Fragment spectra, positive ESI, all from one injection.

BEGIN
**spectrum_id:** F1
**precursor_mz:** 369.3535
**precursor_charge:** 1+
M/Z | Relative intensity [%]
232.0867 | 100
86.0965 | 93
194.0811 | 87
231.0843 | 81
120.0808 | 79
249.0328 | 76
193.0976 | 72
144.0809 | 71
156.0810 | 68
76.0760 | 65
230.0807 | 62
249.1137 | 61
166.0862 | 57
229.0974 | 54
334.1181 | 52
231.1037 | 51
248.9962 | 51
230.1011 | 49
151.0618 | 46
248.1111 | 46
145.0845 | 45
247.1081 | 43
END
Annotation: By mass alone: 156.0810 C11H10N+, 144.0809 C10H10N+, 120.0808 C8H10N+, 86.0965 C5H12N+, 76.0760 C3H10NO+. Formula: undetermined. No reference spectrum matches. Eluted at 0.5 min.

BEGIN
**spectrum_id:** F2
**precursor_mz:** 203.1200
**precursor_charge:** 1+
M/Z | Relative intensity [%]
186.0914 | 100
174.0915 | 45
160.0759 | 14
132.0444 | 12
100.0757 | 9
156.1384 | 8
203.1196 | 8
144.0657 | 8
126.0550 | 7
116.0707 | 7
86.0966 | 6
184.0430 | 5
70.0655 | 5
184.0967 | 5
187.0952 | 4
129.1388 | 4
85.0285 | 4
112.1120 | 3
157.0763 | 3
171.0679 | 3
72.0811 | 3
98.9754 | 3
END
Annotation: Tentative composition C9H19N2OS+. This scan alone may not settle the call. Eluted at 0.7 min.

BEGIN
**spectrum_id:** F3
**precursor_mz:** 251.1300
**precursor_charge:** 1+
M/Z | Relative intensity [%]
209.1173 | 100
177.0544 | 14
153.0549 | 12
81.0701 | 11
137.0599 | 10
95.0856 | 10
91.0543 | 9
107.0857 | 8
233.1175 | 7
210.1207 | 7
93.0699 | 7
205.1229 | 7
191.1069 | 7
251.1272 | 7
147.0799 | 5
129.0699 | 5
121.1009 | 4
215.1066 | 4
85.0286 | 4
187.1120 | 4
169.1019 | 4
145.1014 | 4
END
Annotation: By mass alone: 153.0549 C8H9O3+, 107.0857 C8H11+, 95.0856 C7H11+, 93.0699 C7H9+, 91.0543 C7H7+, 81.0701 C6H9+. Formula: undetermined. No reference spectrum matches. Eluted at 0.3 min.

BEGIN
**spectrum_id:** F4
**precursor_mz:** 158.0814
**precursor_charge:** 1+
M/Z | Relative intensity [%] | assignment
83.0493 | 100 | C5H7O+
112.1121 | 90 | 
55.0547 | 29 | C4H7+
98.0601 | 12 | C5H8NO+
112.0758 | 12 | C6H10NO+
70.0654 | 11 | C4H8N+
140.0705 | 8 | C7H10NO2+
142.0651 | 6 | 
85.0285 | 5 | C4H5O2+
158.0816 | 4 | precursor
116.0706 | 3 | 
113.0295 | 3 | 
84.0526 | 3 | 
113.1153 | 3 | 
112.0216 | 2 | 
128.9509 | 2 | 
END
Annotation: Likely formula C7H11NO3 ([M+H]+, ion C7H12NO3+). Eluted at 0.6 min.
Structure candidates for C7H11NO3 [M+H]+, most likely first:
- Tiglylglycine, CC=C(C)C(=O)NCC(=O)O (17%)
- CC(C)=CC(=O)NCC(=O)O (7%)
- none of these (76%)

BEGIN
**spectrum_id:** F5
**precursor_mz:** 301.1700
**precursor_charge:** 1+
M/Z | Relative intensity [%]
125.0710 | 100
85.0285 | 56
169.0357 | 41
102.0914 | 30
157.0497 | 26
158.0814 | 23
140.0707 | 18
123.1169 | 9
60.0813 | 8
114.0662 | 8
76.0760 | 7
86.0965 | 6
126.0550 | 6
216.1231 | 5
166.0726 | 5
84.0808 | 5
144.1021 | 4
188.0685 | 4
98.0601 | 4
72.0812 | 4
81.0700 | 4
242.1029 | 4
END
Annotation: By mass alone: 123.1169 C9H15+, 86.0965 C5H12N+, 85.0285 C4H5O2+, 76.0760 C3H10NO+, 60.0813 C3H10N+. Formula: undetermined. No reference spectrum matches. Eluted at 0.6 min.

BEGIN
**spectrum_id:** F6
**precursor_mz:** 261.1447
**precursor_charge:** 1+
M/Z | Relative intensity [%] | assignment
76.0760 | 100 | C3H10NO+
86.0965 | 61 | C5H12N+
132.1019 | 38 | C6H14NO2+
84.0446 | 19 | C4H6NO+
198.1125 | 10 | C10H16NO3+
130.0499 | 9 | C5H8NO3+
244.1181 | 8 | C11H18NO5+
261.1458 | 7 | precursor
121.0648 | 5 | C8H9O+
77.0793 | 5 | 
58.0656 | 5 | C3H8N+
59.0734 | 4 | 
98.0601 | 4 | C5H8NO+
85.0285 | 3 | 
114.0662 | 2 | 
170.1176 | 2 | 
END
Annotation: [M+H]+ of C11H20N2O5; a weak lead is gamma-Glutamylleucine, CC(C)CC(NC(=O)CCC(N)C(=O)O)C(=O)O or something close to it. Eluted at 0.6 min.
Structure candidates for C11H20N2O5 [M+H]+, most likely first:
- gamma-Glutamylleucine, CC(C)CC(NC(=O)CCC(N)C(=O)O)C(=O)O (54%)
- gamma-Glu-Ile, CCC(C)C(NC(=O)CCC(N)C(=O)O)C(=O)O (14%)
- 2-[[(4S)-4-amino-4-carboxybutanoyl]amino]hexanoic acid, CCCCC(NC(=O)CCC(N)C(=O)O)C(=O)O (4%)
- none of these (28%)

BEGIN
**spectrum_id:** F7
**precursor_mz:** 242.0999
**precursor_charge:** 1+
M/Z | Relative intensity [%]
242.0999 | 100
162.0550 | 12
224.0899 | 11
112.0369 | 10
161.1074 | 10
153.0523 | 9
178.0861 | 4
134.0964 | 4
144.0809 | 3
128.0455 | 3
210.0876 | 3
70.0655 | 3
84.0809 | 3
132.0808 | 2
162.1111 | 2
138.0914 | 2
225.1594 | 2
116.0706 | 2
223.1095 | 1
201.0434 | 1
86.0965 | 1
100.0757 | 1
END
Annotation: Likely formula C9H17NO5 ([M+Na]+, ion C9H17NNaO5+). Eluted at 0.6 min.

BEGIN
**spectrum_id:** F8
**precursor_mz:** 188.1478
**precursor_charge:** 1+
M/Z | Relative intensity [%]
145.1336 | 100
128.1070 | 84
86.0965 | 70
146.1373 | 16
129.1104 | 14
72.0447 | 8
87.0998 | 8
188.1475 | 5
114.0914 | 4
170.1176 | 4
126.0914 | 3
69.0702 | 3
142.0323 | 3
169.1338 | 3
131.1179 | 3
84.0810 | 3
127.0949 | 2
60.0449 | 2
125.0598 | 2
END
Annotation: C9H18N2O2, seen as [M+H]+; assigned to N-(5-acetamidopentyl)acetamide, CC(=O)NCCCCCNC(C)=O. Likely class: Carboxylic acids and derivatives. What was isolated is the M+1 isotope of that ion. Eluted at 0.7 min.

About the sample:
Species: Homo sapiens
MS platform: Q Exactive
Material: urine
Clinical group: healthy
Extract: methanol
Method: C18 positive ESI, Q Exactive
Study: Amerindians UrbanizationGradient
Tags: feces, urine, skin, urban
Repository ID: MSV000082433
